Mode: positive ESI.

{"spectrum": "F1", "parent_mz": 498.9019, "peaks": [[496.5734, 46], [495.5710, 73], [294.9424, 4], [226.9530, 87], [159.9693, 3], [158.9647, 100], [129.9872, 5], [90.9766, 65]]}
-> Likely inorganic or metal-containing ion. (p = 0.80). It comes off at 11.4 min.

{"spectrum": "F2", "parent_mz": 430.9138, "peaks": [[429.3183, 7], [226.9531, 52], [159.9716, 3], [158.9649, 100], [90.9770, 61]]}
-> Likely inorganic or metal-containing ion. (p = 0.80). It comes off at 11.4 min.

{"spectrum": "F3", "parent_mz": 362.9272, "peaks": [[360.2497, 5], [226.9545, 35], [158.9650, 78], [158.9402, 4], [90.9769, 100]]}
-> Likely inorganic or metal-containing ion. (p = 0.80). It comes off at 11.4 min.

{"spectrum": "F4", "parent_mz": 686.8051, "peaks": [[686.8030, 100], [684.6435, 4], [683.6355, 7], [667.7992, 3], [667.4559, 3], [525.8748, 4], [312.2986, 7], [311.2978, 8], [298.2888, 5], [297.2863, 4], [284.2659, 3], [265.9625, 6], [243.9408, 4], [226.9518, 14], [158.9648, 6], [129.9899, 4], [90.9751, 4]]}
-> Likely inorganic or metal-containing ion. (p = 0.80). It comes off at 11.5 min.

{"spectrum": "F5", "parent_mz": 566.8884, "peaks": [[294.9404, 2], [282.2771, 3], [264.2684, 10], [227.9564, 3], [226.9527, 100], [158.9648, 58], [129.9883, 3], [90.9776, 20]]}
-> Likely inorganic or metal-containing ion. (p = 0.80). It comes off at 11.6 min.

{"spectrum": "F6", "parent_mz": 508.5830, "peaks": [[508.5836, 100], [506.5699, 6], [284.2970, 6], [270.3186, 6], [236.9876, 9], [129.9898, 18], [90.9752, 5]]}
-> Likely inorganic or metal-containing ion. (p = 0.80). It comes off at 11.6 min.

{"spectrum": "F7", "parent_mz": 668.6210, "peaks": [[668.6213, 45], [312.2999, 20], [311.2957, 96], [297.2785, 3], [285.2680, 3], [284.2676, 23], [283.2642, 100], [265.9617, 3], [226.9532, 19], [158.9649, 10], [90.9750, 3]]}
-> Ranked ion formulas (unconfirmed): C41H82NO5+ 0.75. If C41H82NO5+: fragment formulas: 311.2957 C20H39O2+, 283.2642 C18H35O2+. It comes off at 11.7 min.

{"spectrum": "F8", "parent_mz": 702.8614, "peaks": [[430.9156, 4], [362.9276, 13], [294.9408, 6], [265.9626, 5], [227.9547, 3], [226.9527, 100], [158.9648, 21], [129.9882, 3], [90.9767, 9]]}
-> Likely salt cluster ion: C7H14O21P2Na9+. This scan alone may not settle the call. (p = 0.79). It comes off at 11.7 min.

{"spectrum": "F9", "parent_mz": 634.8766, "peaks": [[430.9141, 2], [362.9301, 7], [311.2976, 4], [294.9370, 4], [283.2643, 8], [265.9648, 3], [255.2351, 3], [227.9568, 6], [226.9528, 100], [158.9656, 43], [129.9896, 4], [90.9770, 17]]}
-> Likely inorganic or metal-containing ion. (p = 0.80). It comes off at 11.7 min.

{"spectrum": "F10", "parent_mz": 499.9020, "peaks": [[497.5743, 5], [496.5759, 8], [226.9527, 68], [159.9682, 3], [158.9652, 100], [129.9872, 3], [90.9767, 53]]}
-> Likely inorganic or metal-containing ion. (p = 0.80). It comes off at 11.9 min.

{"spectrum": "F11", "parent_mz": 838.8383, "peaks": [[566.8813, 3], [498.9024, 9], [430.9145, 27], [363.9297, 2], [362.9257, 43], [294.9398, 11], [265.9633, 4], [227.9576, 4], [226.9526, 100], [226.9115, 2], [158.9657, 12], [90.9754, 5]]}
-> Likely salt cluster ion: C12H8O20F6Na11+. (p = 0.89). It comes off at 11.9 min.

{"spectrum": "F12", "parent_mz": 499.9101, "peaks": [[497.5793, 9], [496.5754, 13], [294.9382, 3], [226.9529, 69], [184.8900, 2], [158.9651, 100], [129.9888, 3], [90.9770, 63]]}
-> Likely inorganic or metal-containing ion. (p = 0.80). It comes off at 12.0 min.

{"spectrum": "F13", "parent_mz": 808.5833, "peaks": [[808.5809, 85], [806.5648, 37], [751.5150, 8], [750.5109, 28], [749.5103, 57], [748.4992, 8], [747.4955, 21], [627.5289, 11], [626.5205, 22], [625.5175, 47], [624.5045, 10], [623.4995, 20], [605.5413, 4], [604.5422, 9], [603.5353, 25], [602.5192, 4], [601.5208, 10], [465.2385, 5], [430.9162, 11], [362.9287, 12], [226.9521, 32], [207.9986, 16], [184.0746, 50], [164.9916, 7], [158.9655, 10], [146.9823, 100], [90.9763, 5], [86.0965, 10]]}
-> Losses from the precursor: C3H9N to 749.5103. Small ions: 86.0965 C5H12N+. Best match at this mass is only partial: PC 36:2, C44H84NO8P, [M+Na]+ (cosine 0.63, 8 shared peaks). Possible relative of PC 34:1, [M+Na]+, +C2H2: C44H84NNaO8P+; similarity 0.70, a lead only. It comes off at 12.2 min.

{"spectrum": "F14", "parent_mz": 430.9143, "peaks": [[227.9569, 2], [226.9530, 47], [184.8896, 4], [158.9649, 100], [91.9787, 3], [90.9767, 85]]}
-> Likely salt cluster ion: C6H6O12Na7+. (p = 0.84). It comes off at 12.2 min.

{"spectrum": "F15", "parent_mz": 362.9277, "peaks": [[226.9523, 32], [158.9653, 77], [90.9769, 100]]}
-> Likely salt cluster ion: C5H5O10Na6+. (p = 0.94). It comes off at 12.2 min.

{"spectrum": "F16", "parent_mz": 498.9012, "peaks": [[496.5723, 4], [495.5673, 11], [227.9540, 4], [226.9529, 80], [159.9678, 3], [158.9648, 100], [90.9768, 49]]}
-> Likely salt cluster ion: C7H3O10F6Na6+. (p = 0.96). It comes off at 12.2 min.

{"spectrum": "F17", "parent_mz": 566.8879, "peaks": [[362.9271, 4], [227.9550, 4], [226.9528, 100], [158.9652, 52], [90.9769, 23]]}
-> Likely inorganic or metal-containing ion. (p = 0.80). It comes off at 12.2 min.

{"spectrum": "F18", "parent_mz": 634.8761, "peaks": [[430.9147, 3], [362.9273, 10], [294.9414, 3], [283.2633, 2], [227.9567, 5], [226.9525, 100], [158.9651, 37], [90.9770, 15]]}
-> Likely inorganic or metal-containing ion. (p = 0.80). It comes off at 12.2 min.

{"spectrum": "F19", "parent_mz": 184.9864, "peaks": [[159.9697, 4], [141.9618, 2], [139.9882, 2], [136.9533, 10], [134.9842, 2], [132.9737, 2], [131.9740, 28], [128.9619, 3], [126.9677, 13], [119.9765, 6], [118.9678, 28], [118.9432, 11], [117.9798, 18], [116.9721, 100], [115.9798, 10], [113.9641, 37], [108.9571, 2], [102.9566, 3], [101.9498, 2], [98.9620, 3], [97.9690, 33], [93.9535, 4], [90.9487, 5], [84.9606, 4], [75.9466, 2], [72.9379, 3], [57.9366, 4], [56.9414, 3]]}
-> Likely inorganic or metal-containing ion. (p = 0.80). It comes off at 12.3 min.

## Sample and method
Organism or sample type: Mus musculus
Acquired on: impact
Study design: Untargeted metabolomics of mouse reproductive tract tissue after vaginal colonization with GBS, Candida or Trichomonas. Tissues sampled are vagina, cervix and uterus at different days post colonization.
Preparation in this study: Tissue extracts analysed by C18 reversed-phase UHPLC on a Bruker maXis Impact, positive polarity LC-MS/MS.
Sample metadata: method: C18 RP-UHPLC positive maXis Impact; treatment: Trichomonas colonization; material: vagina
